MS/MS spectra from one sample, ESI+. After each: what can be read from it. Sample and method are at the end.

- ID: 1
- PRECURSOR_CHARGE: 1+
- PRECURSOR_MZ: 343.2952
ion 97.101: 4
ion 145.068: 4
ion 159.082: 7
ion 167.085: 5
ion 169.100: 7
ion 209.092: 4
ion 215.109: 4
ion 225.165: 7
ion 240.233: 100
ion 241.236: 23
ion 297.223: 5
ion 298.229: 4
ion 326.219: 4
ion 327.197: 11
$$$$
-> Ion formula probably C19H39N2O3+. It comes off at 377 s.

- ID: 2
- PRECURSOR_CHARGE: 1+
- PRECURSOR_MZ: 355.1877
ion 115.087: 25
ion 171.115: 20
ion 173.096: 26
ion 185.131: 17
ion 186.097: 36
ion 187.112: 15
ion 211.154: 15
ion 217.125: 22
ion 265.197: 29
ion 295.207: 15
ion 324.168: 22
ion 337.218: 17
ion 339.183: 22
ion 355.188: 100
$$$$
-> Ion formula probably C20H28NaO4+. This scan alone may not settle the call. It comes off at 410 s.

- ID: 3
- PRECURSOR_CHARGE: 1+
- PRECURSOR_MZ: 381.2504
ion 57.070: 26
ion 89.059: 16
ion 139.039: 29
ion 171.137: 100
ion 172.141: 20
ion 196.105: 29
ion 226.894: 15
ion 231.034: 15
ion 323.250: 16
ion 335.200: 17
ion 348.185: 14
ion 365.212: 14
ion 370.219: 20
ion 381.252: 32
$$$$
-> By mass alone: 171.137 C10H19O2+, 139.039 C7H7O3+, 89.059 C4H9O2+, 57.070 C4H9+. Often a marker: 89.059 (polyethylene glycol unit); isomers are possible. It comes off at 378 s.

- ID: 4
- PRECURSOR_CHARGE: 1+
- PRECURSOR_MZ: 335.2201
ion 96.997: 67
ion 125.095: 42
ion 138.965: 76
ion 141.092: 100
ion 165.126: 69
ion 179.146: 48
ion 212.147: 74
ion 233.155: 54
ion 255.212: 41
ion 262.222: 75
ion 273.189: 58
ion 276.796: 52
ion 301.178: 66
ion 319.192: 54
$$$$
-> No annotation. It comes off at 415 s.

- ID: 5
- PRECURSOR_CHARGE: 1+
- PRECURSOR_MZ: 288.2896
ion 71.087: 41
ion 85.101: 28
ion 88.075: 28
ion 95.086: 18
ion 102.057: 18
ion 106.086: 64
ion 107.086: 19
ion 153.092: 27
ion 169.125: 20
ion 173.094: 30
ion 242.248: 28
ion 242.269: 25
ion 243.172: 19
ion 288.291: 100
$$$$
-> Ion formula probably C17H38NO2+. It comes off at 398 s.

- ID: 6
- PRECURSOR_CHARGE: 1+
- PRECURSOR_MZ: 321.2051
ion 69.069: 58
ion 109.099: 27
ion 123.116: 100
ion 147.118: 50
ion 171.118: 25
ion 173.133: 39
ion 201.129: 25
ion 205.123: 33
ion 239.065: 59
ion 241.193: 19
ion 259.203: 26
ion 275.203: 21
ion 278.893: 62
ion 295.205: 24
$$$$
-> Ion formula probably C19H29O4+. This scan alone may not settle the call. It comes off at 399 s.

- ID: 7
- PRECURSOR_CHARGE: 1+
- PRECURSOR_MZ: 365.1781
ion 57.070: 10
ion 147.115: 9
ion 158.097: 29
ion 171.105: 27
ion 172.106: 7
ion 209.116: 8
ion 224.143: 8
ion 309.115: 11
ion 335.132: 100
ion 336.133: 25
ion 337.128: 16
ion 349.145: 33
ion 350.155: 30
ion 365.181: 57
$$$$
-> Neutral losses: C4H8 to 309.115. By mass alone: 57.070 C4H9+. It comes off at 385 s.

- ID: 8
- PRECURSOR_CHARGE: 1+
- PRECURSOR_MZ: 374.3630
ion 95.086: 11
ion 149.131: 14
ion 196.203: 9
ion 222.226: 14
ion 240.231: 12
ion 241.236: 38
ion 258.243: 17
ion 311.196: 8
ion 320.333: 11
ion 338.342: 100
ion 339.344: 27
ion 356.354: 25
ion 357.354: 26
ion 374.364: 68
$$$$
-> Ion formula probably C22H48NO3+. This scan alone may not settle the call. It comes off at 371 s.

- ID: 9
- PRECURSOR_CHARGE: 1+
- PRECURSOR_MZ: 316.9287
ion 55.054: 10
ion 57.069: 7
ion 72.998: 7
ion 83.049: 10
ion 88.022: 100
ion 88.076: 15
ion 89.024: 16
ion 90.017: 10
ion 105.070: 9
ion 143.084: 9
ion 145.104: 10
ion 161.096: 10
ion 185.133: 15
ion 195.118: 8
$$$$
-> By mass alone: 88.076 C4H10NO+, 83.049 C5H7O+, 55.054 C4H7+. It comes off at 407 s.

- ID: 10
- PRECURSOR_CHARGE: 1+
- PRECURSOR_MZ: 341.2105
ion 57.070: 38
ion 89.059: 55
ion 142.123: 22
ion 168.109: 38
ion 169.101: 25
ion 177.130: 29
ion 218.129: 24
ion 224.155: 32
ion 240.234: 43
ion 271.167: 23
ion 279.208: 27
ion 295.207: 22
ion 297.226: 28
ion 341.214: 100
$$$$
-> By mass alone: 169.101 C13H13+, 142.123 C8H16NO+, 89.059 C4H9O2+, 57.070 C4H9+. Often a marker: 89.059 (polyethylene glycol unit); isomers are possible. It comes off at 405 s.

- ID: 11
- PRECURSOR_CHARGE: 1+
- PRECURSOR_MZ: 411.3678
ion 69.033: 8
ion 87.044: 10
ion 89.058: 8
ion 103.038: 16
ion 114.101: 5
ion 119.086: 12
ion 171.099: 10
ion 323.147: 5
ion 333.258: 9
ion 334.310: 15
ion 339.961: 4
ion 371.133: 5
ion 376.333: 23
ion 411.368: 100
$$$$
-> By mass alone: 87.044 C4H7O2+. It comes off at 402 s.

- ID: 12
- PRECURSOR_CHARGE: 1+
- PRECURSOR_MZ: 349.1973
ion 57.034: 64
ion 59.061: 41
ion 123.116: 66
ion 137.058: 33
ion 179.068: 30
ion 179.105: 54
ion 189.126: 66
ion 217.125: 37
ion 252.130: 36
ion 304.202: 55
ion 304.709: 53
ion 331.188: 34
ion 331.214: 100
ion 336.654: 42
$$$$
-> Neutral losses: H2O to 331.188. It comes off at 399 s.

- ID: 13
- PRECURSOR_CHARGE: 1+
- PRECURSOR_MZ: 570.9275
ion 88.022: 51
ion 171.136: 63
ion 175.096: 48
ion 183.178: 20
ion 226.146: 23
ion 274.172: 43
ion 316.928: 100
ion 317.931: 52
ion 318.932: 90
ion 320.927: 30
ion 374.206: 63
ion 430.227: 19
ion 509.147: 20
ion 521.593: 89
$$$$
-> Reads as inorganic or metal-containing ion. This scan alone may not settle the call. It comes off at 408 s.

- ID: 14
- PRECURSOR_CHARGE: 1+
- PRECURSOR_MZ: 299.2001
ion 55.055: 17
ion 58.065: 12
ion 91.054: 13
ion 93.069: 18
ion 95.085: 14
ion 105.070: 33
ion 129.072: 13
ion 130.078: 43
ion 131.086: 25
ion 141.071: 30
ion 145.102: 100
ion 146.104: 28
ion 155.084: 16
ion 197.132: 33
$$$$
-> Composition C20H27O2+; not identified further. It comes off at 416 s.

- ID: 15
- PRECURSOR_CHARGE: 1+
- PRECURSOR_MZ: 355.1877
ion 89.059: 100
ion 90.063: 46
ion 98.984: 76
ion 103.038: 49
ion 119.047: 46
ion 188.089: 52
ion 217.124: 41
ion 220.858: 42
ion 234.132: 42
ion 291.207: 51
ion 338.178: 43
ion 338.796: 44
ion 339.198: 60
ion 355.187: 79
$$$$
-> Ion formula probably C20H28NaO4+. This scan alone may not settle the call. It comes off at 382 s.

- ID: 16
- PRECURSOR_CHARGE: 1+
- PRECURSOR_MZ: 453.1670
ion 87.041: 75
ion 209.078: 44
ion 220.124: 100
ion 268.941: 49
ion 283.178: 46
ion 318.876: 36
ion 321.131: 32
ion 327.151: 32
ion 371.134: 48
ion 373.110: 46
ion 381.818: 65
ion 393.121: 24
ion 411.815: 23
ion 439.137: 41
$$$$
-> Ion formula probably C24H30KO6+. Another ion of the same compound would help confirm this. It comes off at 413 s.

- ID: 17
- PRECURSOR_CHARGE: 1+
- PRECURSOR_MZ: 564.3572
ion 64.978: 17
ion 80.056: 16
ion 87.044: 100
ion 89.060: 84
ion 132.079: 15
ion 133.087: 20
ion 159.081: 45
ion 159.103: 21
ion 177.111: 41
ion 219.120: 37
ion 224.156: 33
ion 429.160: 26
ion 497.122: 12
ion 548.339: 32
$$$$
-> [M+NH4]+ of C24H50O13; best candidate, uncertain: dodecaethylene glycol, OCCOCCOCCOCCOCCOCCOCCOCCOCCOCCOCCOCCO. It comes off at 392 s.
Ranked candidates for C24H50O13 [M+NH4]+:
70% dodecaethylene glycol, OCCOCCOCCOCCOCCOCCOCCOCCOCCOCCOCCOCCO
30% something else
Annotated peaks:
m/z 87.044 C4H7O2+
m/z 89.060 C4H9O2+
m/z 159.081 C11H11O+
m/z 224.156 C17H20+•

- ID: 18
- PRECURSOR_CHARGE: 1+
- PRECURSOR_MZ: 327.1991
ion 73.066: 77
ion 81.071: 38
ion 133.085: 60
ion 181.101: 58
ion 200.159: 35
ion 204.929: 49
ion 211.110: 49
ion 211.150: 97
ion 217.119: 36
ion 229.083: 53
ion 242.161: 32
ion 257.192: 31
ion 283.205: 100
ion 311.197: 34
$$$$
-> By mass alone: 133.085 C6H13O3+. Often a marker: 133.085 (polyethylene glycol unit); isomers are possible. It comes off at 408 s.

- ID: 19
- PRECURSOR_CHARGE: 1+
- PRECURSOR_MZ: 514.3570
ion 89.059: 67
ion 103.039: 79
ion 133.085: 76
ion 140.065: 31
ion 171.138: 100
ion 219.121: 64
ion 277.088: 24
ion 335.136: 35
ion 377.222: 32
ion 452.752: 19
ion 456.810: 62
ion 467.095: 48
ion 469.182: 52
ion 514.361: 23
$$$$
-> Composition C24H52NO10+; not identified further. This scan alone may not settle the call. It comes off at 394 s.

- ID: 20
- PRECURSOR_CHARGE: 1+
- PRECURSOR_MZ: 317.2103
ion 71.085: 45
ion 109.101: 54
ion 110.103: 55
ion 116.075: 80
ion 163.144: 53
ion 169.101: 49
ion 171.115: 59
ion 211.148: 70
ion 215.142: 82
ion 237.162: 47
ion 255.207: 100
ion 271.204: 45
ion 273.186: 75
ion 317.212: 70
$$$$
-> By mass alone: 169.101 C13H13+, 109.101 C8H13+. It comes off at 397 s.

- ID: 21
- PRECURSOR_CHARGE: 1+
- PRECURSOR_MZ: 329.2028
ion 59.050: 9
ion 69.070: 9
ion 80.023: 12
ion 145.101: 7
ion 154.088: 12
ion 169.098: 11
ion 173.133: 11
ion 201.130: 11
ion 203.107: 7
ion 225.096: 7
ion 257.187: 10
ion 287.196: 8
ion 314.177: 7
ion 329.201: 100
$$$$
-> By mass alone: 173.133 C13H17+, 145.101 C11H13+, 69.070 C5H9+. It comes off at 385 s.

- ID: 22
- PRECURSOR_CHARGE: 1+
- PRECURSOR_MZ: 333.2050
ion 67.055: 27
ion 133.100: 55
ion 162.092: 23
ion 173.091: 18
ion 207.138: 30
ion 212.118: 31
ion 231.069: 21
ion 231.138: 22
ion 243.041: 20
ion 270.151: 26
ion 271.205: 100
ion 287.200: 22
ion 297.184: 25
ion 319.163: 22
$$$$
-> Ion formula probably C20H29O4+. It comes off at 389 s.
Annotated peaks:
m/z 67.055 C5H7+
m/z 133.100 C10H13+
m/z 207.138 C13H19O2+
m/z 231.138 C15H19O2+
m/z 271.205 C19H27O+
m/z 287.200 C19H27O2+
m/z 297.184 C20H25O2+

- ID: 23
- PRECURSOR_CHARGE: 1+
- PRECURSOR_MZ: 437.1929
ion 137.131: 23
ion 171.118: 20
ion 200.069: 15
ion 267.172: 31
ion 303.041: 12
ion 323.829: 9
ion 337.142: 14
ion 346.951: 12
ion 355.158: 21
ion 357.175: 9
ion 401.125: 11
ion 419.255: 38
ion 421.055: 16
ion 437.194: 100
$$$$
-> Ion formula probably C24H30NaO6+. Another ion of the same compound would help confirm this. It comes off at 415 s.

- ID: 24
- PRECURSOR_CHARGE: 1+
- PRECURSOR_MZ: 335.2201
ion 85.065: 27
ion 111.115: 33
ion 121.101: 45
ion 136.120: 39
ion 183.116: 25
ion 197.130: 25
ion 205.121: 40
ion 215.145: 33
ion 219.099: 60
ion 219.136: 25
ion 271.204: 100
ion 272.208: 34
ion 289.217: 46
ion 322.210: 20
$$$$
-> Neutral losses: CH2O2 + H2O to 271.204. By mass alone: 121.101 C9H13+. It comes off at 380 s.

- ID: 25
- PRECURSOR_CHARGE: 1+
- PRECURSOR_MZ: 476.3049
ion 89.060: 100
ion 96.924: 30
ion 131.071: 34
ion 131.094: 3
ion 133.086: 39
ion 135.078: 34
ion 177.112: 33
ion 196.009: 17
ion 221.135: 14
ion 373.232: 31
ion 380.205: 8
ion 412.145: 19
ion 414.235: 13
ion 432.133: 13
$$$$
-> [M+NH4]+ of C20H42O11; best candidate, uncertain: decaethylene glycol, OCCOCCOCCOCCOCCOCCOCCOCCOCCOCCO. It comes off at 397 s.
Ranked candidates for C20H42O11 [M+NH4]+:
70% decaethylene glycol, OCCOCCOCCOCCOCCOCCOCCOCCOCCOCCO
30% something else
Annotated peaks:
m/z 89.060 C4H9O2+
m/z 131.071 C6H11O3+
m/z 133.086 C6H13O3+
m/z 177.112 C8H17O4+
m/z 196.009 C4H6NO8+

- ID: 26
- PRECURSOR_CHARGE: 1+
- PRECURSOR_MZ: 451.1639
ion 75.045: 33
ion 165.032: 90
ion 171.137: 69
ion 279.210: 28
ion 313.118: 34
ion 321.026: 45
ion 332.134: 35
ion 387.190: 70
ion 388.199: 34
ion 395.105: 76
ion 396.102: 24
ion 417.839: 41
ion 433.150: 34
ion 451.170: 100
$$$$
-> By mass alone: 171.137 C10H19O2+. It comes off at 387 s.

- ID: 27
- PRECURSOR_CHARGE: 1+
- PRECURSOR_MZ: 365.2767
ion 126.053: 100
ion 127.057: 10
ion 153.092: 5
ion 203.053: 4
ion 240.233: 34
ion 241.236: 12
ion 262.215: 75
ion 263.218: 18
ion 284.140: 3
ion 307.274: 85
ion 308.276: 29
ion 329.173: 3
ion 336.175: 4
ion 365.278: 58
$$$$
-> Tentatively Lauramidopropyl betaine, CCCCCCCCCCCC(=O)NCCC[N+](C)(C)CC(=O)[O-] or a related isomer (C19H38N2O3, [M+Na]+). This scan alone may not settle the call. It comes off at 375 s.
Ranked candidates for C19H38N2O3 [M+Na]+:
58% Lauramidopropyl betaine, CCCCCCCCCCCC(=O)NCCC[N+](C)(C)CC(=O)[O-]
42% something else
Annotated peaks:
m/z 126.053 C4H9NNaO2+
m/z 307.274 C19H35N2O+
m/z 365.278 precursor

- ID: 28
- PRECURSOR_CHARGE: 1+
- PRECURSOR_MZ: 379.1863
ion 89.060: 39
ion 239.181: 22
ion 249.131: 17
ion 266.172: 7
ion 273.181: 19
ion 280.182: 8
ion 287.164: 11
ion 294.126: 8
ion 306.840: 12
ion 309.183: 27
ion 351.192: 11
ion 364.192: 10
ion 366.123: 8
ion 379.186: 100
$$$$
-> Neutral losses: CO to 351.192. By mass alone: 89.060 C4H9O2+. Often a marker: 89.060 (polyethylene glycol unit); isomers are possible. It comes off at 410 s.

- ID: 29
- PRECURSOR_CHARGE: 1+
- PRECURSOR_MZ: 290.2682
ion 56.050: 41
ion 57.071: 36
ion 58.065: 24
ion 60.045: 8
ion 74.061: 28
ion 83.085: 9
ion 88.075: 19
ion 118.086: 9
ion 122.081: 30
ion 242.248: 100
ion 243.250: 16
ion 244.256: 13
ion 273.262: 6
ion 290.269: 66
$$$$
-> Tentatively N,N-bis(2-hydroxyethyl)dodecan-1-amine oxide, CCCCCCCCCCCC[N+]([O-])(CCO)CCO or a related isomer (C16H35NO3, [M+H]+). It comes off at 384 s.
Ranked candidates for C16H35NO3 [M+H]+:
40% N,N-bis(2-hydroxyethyl)dodecan-1-amine oxide, CCCCCCCCCCCC[N+]([O-])(CCO)CCO
60% something else
Annotated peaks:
m/z 56.050 C3H6N+
m/z 57.071 C4H9+
m/z 58.065 C3H8N+
m/z 60.045 C2H6NO+
m/z 74.061 C3H8NO+
m/z 83.085 C6H11+
m/z 88.075 C4H10NO+
m/z 118.086 C5H12NO2+
m/z 122.081 C4H12NO3+
m/z 242.248 C15H32NO+
m/z 290.269 precursor

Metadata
Organism: Tolypocladium inflatum
Acquired on: 6545 Q-TOF LC/MS
Preparation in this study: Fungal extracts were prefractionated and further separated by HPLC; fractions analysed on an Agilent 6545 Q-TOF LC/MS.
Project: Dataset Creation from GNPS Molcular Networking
